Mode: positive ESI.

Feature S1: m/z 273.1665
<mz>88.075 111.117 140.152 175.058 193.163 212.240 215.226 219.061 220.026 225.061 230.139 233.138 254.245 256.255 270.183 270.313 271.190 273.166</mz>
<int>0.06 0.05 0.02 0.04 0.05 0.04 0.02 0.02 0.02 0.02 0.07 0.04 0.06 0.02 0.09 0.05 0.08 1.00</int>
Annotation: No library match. No confident formula. By mass alone: 111.117 C8H15+, 88.075 C4H10NO+. Observed at 743 s.

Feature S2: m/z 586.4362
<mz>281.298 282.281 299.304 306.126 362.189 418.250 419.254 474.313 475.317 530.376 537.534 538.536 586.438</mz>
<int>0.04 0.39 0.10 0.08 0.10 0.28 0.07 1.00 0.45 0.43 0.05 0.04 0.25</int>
<label>"" "" "" "" "" "C24H37NO3P+ (loss of C12H24)" "" "C28H45NO3P+ (loss of C8H16)" "" "C32H53NO3P+ (loss of C4H8)" "" "" "C36H61NO3P+ precursor"</label>
Annotation: Ion C36H61NO3P+, likely [M+H]+ of C36H60NO3P; structure open. Likely class: Benzene and substituted derivatives. This scan alone may not settle the call. Observed at 725 s.
Chance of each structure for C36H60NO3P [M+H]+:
  CCCCN(CCCC)P(=O)(Oc1ccc(C(C)(C)C)cc1C(C)(C)C)Oc1ccc(C(C)(C)C)cc1C(C)(C)C (in silico) 9%
  CC(C)(C)c1cc(C(C)(C)C)c(OP(N)(=O)Oc2c(C(C)(C)C)cc(C(C)(C)C)cc2C(C)(C)C)c(C(C)(C)C)c1 (in silico) 3%
  something else 88%

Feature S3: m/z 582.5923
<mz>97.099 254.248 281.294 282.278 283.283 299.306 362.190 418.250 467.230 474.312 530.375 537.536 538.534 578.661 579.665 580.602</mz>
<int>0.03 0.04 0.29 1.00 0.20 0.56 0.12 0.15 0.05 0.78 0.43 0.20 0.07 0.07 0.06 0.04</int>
<label>"" "" "C18H37N2+" "C18H36NO+" "" "C18H39N2O+" "" "" "" "" "" "C34H69N2O2+ (loss of C2H7N)" "" "" "" ""</label>
Annotation: Ion C36H76N3O2+, likely [M+NH4]+ of C36H72N2O2; structure open. Observed at 724 s.
Chance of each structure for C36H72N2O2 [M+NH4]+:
  N-[2-(hexadecanoylamino)ethyl]octadecanamide, CCCCCCCCCCCCCCCCCC(=O)NCCNC(=O)CCCCCCCCCCCCCCC 44%
  something else 56%

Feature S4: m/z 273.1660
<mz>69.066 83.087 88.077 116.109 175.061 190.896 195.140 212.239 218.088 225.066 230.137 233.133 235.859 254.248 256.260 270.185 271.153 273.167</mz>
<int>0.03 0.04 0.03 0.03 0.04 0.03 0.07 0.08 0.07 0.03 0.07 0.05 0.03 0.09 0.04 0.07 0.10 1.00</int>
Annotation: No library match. No confident formula. Observed at 698 s.

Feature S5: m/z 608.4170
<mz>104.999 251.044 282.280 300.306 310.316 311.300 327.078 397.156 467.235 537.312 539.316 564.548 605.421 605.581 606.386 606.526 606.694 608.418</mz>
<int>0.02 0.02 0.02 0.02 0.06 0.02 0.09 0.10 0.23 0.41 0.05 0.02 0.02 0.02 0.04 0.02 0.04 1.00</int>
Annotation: Best ion formula, uncertain: C36H60NNaO3P+. This ion alone may not settle the call. Observed at 728 s.

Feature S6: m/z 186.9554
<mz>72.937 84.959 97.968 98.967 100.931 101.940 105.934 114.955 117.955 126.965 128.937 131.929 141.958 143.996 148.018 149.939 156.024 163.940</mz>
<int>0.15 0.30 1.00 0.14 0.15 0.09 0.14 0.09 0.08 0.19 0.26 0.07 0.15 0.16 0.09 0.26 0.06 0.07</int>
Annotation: Likely inorganic or metal-containing ion. Observed at 851 s.

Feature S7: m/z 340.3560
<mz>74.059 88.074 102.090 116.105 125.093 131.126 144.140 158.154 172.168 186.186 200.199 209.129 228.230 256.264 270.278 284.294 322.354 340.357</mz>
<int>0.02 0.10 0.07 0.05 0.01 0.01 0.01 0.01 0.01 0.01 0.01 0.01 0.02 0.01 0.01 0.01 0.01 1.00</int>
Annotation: Composition C22H46NO+; not identified further. This scan alone may not settle the call. Observed at 659 s.

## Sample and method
Organism or sample type: Pseudomonas aeruginosa
Instrument: impact
Study design: Pseudomonas aeruginosa PAO1 was grown statically for 72 h in synthetic cystic fibrosis sputum medium (SCFM1) with or without 0.5% porcine gastric mucin. The study asks how mucin changes secondary metabolite production, including siderophores. Uninoculated medium controls and standard mixes were also run.
Strain: PAO1
Time: 72 h
Medium: SCFM1
Dataset: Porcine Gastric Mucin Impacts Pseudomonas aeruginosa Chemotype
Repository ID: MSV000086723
